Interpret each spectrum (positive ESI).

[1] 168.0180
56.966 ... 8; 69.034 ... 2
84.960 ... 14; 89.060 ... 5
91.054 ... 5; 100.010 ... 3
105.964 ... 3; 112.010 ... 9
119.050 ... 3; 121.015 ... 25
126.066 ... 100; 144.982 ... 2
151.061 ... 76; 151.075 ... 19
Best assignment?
Low-mass fragments fit 89.060 C4H9O2+. RT 0.4 min.

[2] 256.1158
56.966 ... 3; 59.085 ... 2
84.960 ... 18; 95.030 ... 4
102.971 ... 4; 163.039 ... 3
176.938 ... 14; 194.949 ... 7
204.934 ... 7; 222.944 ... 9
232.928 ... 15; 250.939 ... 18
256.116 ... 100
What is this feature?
Ion formula C10H19NNaO5+; adduct and structure open. This ion alone may not settle the call. RT 1.0 min.

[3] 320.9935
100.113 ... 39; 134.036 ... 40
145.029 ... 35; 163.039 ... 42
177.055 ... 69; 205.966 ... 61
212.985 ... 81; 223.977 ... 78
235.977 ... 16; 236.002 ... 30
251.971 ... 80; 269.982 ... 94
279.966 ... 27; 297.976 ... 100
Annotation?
Likely inorganic or metal-containing ion. (p = 0.80). RT 1.0 min.

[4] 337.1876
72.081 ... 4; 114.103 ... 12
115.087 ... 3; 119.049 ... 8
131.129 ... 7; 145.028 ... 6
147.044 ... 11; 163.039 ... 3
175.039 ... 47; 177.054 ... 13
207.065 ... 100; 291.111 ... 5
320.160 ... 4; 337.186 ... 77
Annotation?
Peaks explained: 207.065 C11H11O4+, 177.054 C10H9O3+, 175.039 C10H7O3+, 114.103 C5H12N3+. [M+H]+ of C16H24N4O4; best candidate, uncertain: Sinapoylagmatine, COc1cc(C=CC(=O)NCCCCN=C(N)N)cc(OC)c1O. Class: Cinnamic acids and derivatives. (p = 0.64). RT 1.1 min.
Candidates for C16H24N4O4 [M+H]+, with the chance of each: Sinapoylagmatine, COc1cc(C=CC(=O)NCCCCN=C(N)N)cc(OC)c1O 0.64; none of these 0.36

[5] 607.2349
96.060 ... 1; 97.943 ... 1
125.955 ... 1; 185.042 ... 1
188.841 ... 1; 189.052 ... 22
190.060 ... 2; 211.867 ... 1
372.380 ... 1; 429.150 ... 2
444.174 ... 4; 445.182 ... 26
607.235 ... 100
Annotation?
Precursor loses C6H10O5 to 445.182. C28H40NaO13+; most likely C28H40O13 as [M+Na]+. No structure assigned. RT 1.3 min.

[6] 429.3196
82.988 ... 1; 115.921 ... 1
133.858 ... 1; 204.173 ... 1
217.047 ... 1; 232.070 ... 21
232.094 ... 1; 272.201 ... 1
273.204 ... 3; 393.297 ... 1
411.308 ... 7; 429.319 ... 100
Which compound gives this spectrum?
Tentative formulas, best first: C22H46NaO6+, score 0.08. RT 1.7 min.

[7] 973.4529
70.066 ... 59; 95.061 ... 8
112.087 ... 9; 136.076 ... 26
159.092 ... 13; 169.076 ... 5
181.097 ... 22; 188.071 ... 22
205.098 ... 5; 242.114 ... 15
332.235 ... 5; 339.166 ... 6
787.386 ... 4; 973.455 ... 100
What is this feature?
Low-mass fragments fit 159.092 C10H11N2+, 136.076 C8H10NO+, 112.087 C5H10N3+, 95.061 C5H7N2+. Possible markers: 159.092 (tryptophan immonium), 136.076 (tyrosine immonium). RT 1.8 min.

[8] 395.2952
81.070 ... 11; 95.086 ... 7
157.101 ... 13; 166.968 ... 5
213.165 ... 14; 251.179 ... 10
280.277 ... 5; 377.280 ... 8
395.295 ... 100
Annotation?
Tentative composition C27H39O2+. A better scan would help confirm this. (p = 0.80). RT 2.1 min.
Candidates, with the chance of each: Calcipotriol, C=C1C(=CC=C2CCCC3(C)C2CCC3C(C)C=CC(O)C2CC2)CC(O)CC1O as [M+H-H2O]+ 0.30; CC(c1ccccc1)C1(O)CCC2(C)C(CCC3C4CCC(=O)C4(C)CCC32)C1 as [M+H]+ 0.03; none of these 0.67

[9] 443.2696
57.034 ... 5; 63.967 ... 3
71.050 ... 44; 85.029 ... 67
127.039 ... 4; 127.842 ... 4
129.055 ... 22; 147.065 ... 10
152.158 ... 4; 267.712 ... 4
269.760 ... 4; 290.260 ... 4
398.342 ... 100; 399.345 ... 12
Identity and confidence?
Low-mass fragments fit 129.055 C6H9O3+, 85.029 C4H5O2+. RT 2.2 min.

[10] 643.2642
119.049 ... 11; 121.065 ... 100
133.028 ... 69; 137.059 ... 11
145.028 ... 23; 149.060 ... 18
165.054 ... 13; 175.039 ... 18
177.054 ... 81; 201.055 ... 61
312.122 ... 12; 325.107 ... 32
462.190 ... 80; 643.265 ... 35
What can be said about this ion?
[M+H]+ of C36H38N2O9; best candidate, uncertain: Cannabisin E, COc1cc(C(O)C(Oc2ccc(C=CC(=O)NCCc3ccc(O)cc3)cc2OC)C(=O)NCCc2ccc(O)cc2)ccc1O. (p = 0.59). RT 2.3 min.
Candidates for C36H38N2O9 [M+H]+, with the chance of each: Cannabisin E, COc1cc(C(O)C(Oc2ccc(C=CC(=O)NCCc3ccc(O)cc3)cc2OC)C(=O)NCCc2ccc(O)cc2)ccc1O 0.59; COc1cc(C=CC(=O)NCCc2ccc(O)cc2)cc(OC(C(=O)NCCc2ccc(O)cc2)C(O)c2ccc(O)c(OC)c2)c1 0.11; none of these 0.30

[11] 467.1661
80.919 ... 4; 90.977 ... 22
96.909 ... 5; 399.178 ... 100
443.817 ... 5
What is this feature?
Tentative formulas, best first: C21H27N2O10+, score 0.10. RT 2.4 min.

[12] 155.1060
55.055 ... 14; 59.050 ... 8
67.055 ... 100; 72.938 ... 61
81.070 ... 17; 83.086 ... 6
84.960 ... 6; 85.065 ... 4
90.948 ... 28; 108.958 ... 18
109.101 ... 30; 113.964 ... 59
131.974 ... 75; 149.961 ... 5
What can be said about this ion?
Precursor loses CH2O2 to 109.101. C9H15O2+; most likely C9H14O2 as [M+H]+. No structure assigned. Much of the strong signal is not assigned to this ion. RT 2.8 min.

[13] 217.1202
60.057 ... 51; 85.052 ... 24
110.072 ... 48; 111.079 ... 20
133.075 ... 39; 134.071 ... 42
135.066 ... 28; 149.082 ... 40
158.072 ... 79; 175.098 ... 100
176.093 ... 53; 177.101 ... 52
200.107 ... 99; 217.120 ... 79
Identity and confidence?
Tentative composition C10H13N6+. (p = 0.78). RT 8.1 min.

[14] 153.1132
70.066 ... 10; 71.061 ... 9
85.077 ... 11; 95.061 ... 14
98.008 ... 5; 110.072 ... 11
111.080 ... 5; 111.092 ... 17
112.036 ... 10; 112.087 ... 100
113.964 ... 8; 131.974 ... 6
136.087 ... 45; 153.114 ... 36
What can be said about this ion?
Precursor loses NH3 to 136.087. Fragments: 136.087 C7H10N3+, 112.087 C5H10N3+, 111.092 C6H11N2+, 110.072 C5H8N3+, 95.061 C5H7N2+, 85.077 C4H9N2+. Tentative composition C7H13N4+. (p = 0.84). RT 8.3 min.

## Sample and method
Species: Solanum tuberosum
Acquired on: Orbitrap
Material: tuber skin (periderm)
Extract: methanol with 1% acetic acid
Tags: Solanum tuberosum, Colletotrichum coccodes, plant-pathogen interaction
